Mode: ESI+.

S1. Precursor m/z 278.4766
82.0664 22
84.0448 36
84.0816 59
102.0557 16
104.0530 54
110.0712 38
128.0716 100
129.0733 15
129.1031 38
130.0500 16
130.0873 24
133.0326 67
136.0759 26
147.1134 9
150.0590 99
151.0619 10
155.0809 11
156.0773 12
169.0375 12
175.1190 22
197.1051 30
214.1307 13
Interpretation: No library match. No formula scored well. Retention time: 0.9 min.

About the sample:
Organism: Kyphosus
Instrument: maXis
Run details: extract: 50% MeOH/H2O; method: polar C18, ESI positive, DDA, maXis HD; gut section: pyloric caeca; material: gut digesta
Project: Fishgut Samples from Kona June 2019
